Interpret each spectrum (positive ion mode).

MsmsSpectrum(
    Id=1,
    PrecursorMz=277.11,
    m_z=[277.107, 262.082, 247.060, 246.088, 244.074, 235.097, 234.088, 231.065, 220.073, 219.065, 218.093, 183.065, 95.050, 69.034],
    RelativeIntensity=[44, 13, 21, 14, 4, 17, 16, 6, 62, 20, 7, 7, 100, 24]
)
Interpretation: By mass alone: 95.050 C6H7O+, 69.034 C4H5O+. Retention 1.6 min.

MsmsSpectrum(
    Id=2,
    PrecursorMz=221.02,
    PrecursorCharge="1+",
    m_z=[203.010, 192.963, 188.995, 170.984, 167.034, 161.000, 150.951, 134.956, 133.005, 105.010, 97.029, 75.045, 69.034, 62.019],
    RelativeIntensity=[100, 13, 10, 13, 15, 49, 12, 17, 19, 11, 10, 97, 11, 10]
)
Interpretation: By mass alone: 97.029 C5H5O2+, 75.045 C3H7O2+, 69.034 C4H5O+. Retention 1.4 min.

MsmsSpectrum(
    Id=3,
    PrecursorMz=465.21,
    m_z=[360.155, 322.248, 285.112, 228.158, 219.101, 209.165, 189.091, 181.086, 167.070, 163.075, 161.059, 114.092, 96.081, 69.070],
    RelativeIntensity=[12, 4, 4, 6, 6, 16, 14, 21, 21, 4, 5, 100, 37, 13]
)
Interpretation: By mass alone: 114.092 C6H12NO+, 96.081 C6H10N+, 69.070 C5H9+. Retention 2.5 min.

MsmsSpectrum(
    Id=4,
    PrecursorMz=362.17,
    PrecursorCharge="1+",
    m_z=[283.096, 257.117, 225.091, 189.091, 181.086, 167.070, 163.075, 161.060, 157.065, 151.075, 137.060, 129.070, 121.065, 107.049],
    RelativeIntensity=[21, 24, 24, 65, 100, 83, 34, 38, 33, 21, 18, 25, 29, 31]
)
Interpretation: Reads as calcium adduct ion (CaC12H31N2O6Na+). (p = 0.65). Retention 2.6 min.

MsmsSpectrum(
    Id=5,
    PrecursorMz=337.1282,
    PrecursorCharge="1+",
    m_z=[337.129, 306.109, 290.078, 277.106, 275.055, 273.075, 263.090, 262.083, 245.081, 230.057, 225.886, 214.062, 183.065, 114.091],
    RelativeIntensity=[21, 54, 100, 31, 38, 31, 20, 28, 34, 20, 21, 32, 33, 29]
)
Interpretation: By mass alone: 114.091 C6H12NO+. Retention 2.3 min.

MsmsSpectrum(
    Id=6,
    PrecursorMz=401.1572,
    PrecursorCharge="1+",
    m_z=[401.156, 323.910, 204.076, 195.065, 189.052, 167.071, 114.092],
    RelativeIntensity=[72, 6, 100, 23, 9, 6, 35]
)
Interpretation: By mass alone: 114.092 C6H12NO+. Retention 2.2 min.

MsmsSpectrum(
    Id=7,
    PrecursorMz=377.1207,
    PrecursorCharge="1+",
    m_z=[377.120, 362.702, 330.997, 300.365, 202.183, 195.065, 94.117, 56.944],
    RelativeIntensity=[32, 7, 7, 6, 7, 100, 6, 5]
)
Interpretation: No confident match or formula. Retention 2.0 min.

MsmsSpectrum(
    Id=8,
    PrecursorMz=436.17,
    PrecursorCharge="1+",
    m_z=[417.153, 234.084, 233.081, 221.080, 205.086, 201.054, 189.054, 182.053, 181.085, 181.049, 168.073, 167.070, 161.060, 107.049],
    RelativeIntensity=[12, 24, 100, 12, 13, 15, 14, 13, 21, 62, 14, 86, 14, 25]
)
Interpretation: Best ion formula, uncertain: C22H27O9+. What was isolated is the M+1 isotope of that ion. (p = 0.69). Retention 2.5 min.

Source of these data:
Organism or sample type: Euphorbiaceae
Mass spectrometer: Q-Exactive Plus
Preparation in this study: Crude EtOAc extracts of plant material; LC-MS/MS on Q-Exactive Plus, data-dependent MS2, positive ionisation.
Setting: New Caledonia
Material: plant crude extract
Extract: ethyl acetate
Method: Q-Exactive Plus, ddMS2, positive mode
Title: New Caledonian Euphorbiaceae part2
